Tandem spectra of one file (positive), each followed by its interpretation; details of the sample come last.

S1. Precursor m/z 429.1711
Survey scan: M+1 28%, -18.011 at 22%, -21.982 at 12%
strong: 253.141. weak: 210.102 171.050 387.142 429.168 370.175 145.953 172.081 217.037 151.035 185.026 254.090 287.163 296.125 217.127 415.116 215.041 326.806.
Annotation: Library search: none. No confident formula. Precursor loses C6H8O6 to 253.141. Elutes at 314 s. Energy setting: 15.

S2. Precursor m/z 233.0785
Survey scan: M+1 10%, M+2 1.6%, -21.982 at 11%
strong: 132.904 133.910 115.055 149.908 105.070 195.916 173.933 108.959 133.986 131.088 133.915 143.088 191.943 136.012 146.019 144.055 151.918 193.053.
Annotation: Likely inorganic or metal-containing ion. A better scan would help confirm this. Estimated probability 0.78. Elutes at 315 s. Energy setting: 15.

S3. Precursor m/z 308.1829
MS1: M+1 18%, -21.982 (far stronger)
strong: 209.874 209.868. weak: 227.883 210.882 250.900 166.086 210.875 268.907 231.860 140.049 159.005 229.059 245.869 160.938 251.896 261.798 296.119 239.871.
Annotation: Tentative composition C15H27NNaO4+. Another ion of the same compound would help confirm this. Some main peaks are unassigned, so the spectrum may be mixed. Elutes at 317 s. Energy setting: 15.

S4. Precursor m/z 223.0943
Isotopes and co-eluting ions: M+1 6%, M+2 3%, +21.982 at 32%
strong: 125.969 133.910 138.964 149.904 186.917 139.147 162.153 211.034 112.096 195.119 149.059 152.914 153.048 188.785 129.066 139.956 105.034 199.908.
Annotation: Tentative composition C12H15O4+. A better scan would help confirm this. Some main peaks are unassigned, so the spectrum may be mixed. Elutes at 320 s. Energy setting: 15.

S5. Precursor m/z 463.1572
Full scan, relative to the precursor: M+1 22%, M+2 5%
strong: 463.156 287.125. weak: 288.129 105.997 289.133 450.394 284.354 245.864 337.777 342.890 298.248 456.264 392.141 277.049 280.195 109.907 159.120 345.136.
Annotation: Tentative composition C21H28NaO10+. A better scan would help confirm this. Estimated probability 0.80. Elutes at 325 s. Energy setting: 15.
Peaks: 463.156: precursor; 287.125: C15H20NaO4+

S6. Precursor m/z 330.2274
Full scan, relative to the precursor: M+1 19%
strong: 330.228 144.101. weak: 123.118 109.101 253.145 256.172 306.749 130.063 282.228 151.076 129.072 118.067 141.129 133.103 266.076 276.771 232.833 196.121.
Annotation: Tentative composition C17H32NO5+. Elutes at 325 s. Energy setting: 15.

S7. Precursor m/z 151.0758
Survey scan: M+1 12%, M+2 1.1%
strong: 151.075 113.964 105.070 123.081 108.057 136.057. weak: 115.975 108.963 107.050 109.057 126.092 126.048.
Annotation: Tentative composition C9H11O2+. Estimated probability 0.79. Elutes at 326 s. Energy setting: 15.
Peaks: 151.075: precursor; 123.081: C8H11O+; 107.050: C7H7O+; 105.070: C8H9+
Possible structures for C9H10O2 [M+H]+ (probability): CC1=CC(=O)C(C)=C(C)C1=O: 0.12; 2-(2-methylpropylidene)cyclopent-4-ene-1,3-dione, CC(C)C=C1C(=O)C=CC1=O: 0.05; 6-propan-2-ylidenecyclohex-3-ene-1,2-dione, CC(C)=C1CC=CC(=O)C1=O: 0.05; not listed: 0.78

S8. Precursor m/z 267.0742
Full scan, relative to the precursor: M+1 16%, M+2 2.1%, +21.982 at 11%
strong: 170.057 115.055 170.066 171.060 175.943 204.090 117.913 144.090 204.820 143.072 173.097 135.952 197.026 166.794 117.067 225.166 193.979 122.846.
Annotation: Tentative composition C13H12N2NaO3+. A better scan would help confirm this. Some main peaks are unassigned, so the spectrum may be mixed. Elutes at 328 s. Energy setting: 15.

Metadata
MS platform: Waters SYNAPT G2-S
